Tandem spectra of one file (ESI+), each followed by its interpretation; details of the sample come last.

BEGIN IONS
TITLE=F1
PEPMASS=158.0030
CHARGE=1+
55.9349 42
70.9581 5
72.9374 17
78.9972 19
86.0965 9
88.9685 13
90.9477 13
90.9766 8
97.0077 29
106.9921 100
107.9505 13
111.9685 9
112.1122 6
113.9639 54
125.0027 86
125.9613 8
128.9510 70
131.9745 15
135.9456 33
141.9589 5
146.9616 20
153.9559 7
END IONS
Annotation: Reads as iron adduct ion (FeC5H10O2+). This scan alone may not settle the call. Estimated probability 0.93. Observed at 139 s.

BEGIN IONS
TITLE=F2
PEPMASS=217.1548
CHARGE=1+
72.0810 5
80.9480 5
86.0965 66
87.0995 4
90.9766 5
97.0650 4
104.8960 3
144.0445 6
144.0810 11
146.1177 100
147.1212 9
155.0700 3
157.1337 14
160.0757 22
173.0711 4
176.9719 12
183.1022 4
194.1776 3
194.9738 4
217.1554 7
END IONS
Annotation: Likely formula C10H20N2O3 ([M+H]+, ion C10H21N2O3+). Class: Carboxylic acids and derivatives. This scan alone may not settle the call. Estimated probability 0.92. Observed at 127 s.
Fragment ions: 217.1554 C10H21N2O3+ precursor; 157.1337 C8H17N2O+ (loss of C2H4O2); 146.1177 C7H16NO2+ (loss of C3H5NO); 86.0965 C5H12N+; 72.0810 C4H10N+

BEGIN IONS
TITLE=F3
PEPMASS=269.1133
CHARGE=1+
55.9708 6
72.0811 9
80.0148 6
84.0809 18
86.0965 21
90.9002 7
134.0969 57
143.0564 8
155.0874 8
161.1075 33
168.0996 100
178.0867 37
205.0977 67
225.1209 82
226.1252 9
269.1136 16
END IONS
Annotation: Likely formula C12H16N2O5 ([M+H]+, ion C12H17N2O5+). This scan alone may not settle the call. Estimated probability 0.71. Observed at 129 s.
Fragment ions: 269.1136 C12H17N2O5+ precursor; 205.0977 C11H13N2O2+ (loss of CH2O2 + H2O); 178.0867 C10H12NO2+ (loss of C2H5NO3); 161.1075 C10H13N2+; 134.0969 C9H12N+; 86.0965 C5H12N+; 84.0809 C5H10N+; 72.0811 C4H10N+

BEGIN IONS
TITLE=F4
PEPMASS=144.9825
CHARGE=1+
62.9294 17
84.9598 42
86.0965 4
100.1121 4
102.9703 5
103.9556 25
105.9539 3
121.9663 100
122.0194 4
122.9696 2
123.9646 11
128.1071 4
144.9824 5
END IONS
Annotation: Likely inorganic or metal-containing ion. Estimated probability 0.80. Observed at 131 s.

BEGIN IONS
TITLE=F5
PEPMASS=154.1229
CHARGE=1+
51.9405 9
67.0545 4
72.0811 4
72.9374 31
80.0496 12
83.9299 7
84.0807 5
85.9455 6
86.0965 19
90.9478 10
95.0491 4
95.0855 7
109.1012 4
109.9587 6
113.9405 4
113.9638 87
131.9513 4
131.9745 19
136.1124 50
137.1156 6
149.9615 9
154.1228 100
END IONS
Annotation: Likely formula C9H15NO ([M+H]+, ion C9H16NO+). Observed at 130 s.

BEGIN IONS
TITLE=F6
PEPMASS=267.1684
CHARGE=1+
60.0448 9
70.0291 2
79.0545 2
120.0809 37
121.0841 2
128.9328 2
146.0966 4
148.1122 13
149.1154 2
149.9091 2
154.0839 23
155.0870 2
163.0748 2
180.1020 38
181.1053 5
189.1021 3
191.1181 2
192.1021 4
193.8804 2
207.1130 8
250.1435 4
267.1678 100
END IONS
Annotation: Likely formula C12H24N2O3 ([M+Na]+, ion C12H24N2NaO3+). Estimated probability 0.75. Observed at 138 s.
Candidates for C12H24N2O3 [M+Na]+, with the chance of each: 14% Leucylleucine, CC(C)CC(N)C(=O)NC(CC(C)C)C(=O)O; 10% H-Ile-Leu-OH, CCC(C)C(N)C(=O)NC(CC(C)C)C(=O)O; 6% Isoleucylisoleucine, CCC(C)C(N)C(=O)NC(C(=O)O)C(C)CC; 3% H-Leu-Ile-OH, CCC(C)C(NC(=O)C(N)CC(C)C)C(=O)O; 67% other
Fragment ions: 267.1678 C12H24N2NaO3+ precursor; 180.1020 C10H14NO2+ (loss of C2H10NNaO); 154.0839 C6H13NNaO2+; 148.1122 C10H14N+; 146.0966 C10H12N+; 120.0809 C8H10N+; 79.0545 C6H7+; 70.0291 C3H4NO+; 60.0448 C2H6NO+

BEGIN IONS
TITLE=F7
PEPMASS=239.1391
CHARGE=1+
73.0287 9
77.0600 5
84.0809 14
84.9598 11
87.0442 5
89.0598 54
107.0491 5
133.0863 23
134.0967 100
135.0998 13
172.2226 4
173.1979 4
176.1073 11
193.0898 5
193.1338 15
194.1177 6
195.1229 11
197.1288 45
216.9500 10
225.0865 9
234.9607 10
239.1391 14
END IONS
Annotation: Tentative composition C12H19N2O3+. Estimated probability 0.72. Observed at 139 s.
Candidates for C12H18N2O3 [M+H]+, with the chance of each: 17% CC(=O)NC(CCCCn1cccc1)C(=O)O (in silico); 83% other
Fragment ions: 239.1391 C12H19N2O3+ precursor; 197.1288 C10H17N2O2+ (loss of C2H2O); 194.1177 C11H16NO2+ (loss of CH3NO); 193.1338 C11H17N2O+ (loss of CH2O2); 176.1073 C11H14NO+ (loss of CH5NO2); 134.0967 C9H12N+; 107.0491 C7H7O+; 87.0442 C4H7O2+; 84.0809 C5H10N+; 77.0600 C3H9O2+; 73.0287 C3H5O2+

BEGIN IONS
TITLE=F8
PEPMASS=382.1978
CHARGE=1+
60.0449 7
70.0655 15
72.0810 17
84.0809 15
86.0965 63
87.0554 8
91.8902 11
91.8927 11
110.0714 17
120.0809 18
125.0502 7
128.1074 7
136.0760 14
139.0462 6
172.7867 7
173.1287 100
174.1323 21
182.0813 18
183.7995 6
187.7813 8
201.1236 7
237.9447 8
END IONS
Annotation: Likely formula C18H27N3O6 ([M+H]+, ion C18H28N3O6+). Estimated probability 0.96. Observed at 137 s.
Candidates for C18H27N3O6 [M+H]+, with the chance of each: 30% Ser-Leu-Tyr, CC(C)CC(NC(=O)C(N)CO)C(=O)NC(Cc1ccc(O)cc1)C(=O)O; 12% Ser-Ile-Tyr, CCC(C)C(NC(=O)C(N)CO)C(=O)NC(Cc1ccc(O)cc1)C(=O)O; 58% other
Fragment ions: 201.1236 C9H17N2O3+; 182.0813 C9H12NO3+; 173.1287 C8H17N2O2+; 136.0760 C8H10NO+; 128.1074 C7H14NO+; 120.0809 C8H10N+; 110.0714 C5H8N3+; 87.0554 C3H7N2O+; 86.0965 C5H12N+; 84.0809 C5H10N+; 72.0810 C4H10N+; 70.0655 C4H8N+; 60.0449 C2H6NO+

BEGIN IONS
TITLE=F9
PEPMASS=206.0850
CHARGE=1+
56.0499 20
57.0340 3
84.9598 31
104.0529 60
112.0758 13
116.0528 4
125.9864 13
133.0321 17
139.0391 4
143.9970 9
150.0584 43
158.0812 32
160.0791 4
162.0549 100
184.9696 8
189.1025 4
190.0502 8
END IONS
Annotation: Tentative composition C8H16NO3S+. Estimated probability 0.85. Observed at 128 s.
Fragment ions: 160.0791 C7H14NOS+ (loss of CH2O2); 158.0812 C7H12NO3+ (loss of CH4S); 150.0584 C5H12NO2S+ (loss of C3H4O); 133.0321 C5H9O2S+ (loss of C3H7NO); 112.0758 C6H10NO+ (loss of C2H6O2S); 104.0529 C4H10NS+; 56.0499 C3H6N+

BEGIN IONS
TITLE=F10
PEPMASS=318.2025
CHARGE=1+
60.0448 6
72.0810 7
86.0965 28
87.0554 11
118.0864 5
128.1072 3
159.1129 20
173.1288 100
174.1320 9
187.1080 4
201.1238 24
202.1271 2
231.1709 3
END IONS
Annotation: [M+H]+ of C14H27N3O5; a weak lead is Ser-Val-Leu, CC(C)CC(NC(=O)C(NC(=O)C(N)CO)C(C)C)C(=O)O or something close to it. Estimated probability 0.51. Observed at 129 s.
Candidates for C14H27N3O5 [M+H]+, with the chance of each: 20% Ser-Val-Ile, CCC(C)C(NC(=O)C(NC(=O)C(N)CO)C(C)C)C(=O)O; 15% Ser-Val-Leu, CC(C)CC(NC(=O)C(NC(=O)C(N)CO)C(C)C)C(=O)O; 7% Ser-Leu-Val, CC(C)CC(NC(=O)C(N)CO)C(=O)NC(C(=O)O)C(C)C; 58% other
Fragment ions: 201.1238 C9H17N2O3+; 173.1288 C8H17N2O2+; 159.1129 C7H15N2O2+; 118.0864 C5H12NO2+; 87.0554 C3H7N2O+; 86.0965 C5H12N+; 72.0810 C4H10N+; 60.0448 C2H6NO+

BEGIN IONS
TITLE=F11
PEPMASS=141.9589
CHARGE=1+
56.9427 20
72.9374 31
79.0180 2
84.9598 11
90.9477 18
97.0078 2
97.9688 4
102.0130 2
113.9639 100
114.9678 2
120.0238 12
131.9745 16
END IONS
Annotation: Likely inorganic or metal-containing ion. Estimated probability 0.80. Observed at 139 s.

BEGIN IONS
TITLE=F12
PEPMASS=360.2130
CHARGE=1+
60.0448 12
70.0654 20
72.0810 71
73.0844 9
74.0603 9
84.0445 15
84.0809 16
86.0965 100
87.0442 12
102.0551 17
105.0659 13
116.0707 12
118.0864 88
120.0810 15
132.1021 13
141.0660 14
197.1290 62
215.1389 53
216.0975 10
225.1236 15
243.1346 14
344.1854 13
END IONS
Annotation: [M+H]+ of C16H29N3O6; a weak lead is Glu-Ile-Val, CCC(C)C(NC(=O)C(N)CCC(=O)O)C(=O)NC(C(=O)O)C(C)C or something close to it. Class: Polypeptides. Estimated probability 0.51. Observed at 131 s.
Candidates for C16H29N3O6 [M+H]+, with the chance of each: 34% Glu-Ile-Val, CCC(C)C(NC(=O)C(N)CCC(=O)O)C(=O)NC(C(=O)O)C(C)C; 9% Glu-Leu-Val, CC(C)CC(NC(=O)C(N)CCC(=O)O)C(=O)NC(C(=O)O)C(C)C; 57% other
Fragment ions: 243.1346 C11H19N2O4+; 225.1236 C11H17N2O3+; 216.0975 C8H14N3O4+; 215.1389 C10H19N2O3+; 197.1290 C10H17N2O2+; 141.0660 C6H9N2O2+; 132.1021 C6H14NO2+; 120.0810 C8H10N+; 118.0864 C5H12NO2+; 116.0707 C5H10NO2+; 105.0659 C3H9N2O2+; 102.0551 C4H8NO2+; 87.0442 C4H7O2+; 86.0965 C5H12N+; 84.0809 C5H10N+; 84.0445 C4H6NO+; 74.0603 C3H8NO+; 72.0810 C4H10N+; 70.0654 C4H8N+; 60.0448 C2H6NO+

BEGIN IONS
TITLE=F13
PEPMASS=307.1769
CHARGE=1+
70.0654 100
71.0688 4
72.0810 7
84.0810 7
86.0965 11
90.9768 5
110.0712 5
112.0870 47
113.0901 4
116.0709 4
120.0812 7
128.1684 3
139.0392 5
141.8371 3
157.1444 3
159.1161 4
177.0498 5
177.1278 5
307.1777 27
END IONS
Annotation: Ranked ion formulas (unconfirmed): C15H23N4O3+ (73% of fragment height). Small ions: 120.0812 C8H10N+, 112.0870 C5H10N3+, 110.0712 C5H8N3+, 86.0965 C5H12N+, 84.0810 C5H10N+, 72.0810 C4H10N+, 70.0654 C4H8N+. Often a marker: 70.0654 (proline immonium); isomers are possible. Observed at 130 s.

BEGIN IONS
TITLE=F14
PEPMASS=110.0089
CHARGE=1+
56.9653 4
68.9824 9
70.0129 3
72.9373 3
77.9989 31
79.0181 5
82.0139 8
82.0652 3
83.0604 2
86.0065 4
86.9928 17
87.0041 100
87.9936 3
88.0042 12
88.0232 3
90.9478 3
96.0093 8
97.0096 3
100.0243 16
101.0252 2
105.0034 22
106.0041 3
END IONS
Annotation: Reads as magnesium adduct ion (MgC3H4NO2+). Estimated probability 0.94. Observed at 127 s.

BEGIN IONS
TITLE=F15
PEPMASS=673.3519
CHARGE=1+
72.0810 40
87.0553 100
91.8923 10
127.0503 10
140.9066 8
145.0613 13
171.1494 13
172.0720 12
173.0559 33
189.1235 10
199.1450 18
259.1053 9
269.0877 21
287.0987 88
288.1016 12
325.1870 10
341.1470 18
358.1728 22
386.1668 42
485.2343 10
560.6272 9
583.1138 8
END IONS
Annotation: Likely formula C28H48N8O11 ([M+H]+, ion C28H49N8O11+). Class: Carboxylic acids and derivatives. Estimated probability 0.90. Observed at 134 s.
Fragment ions: 485.2343 C20H33N6O8+; 358.1728 C14H24N5O6+; 287.0987 C10H15N4O6+; 259.1053 C10H11N8O+; 199.1450 C10H19N2O2+; 189.1235 C8H17N2O3+; 173.0559 C6H9N2O4+; 172.0720 C6H10N3O3+; 171.1494 C9H19N2O+; 145.0613 C5H9N2O3+; 127.0503 C5H7N2O2+; 87.0553 C3H7N2O+; 72.0810 C4H10N+

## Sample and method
Species: Homo sapiens
Mass spectrometer: Q Exactive
Study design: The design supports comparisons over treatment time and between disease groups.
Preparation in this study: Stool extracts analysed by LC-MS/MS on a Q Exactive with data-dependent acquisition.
Sample: material: feces; clinical group: Crohn's disease; time: week 2
Study: Untargeted Metabolomics Samples UCSD
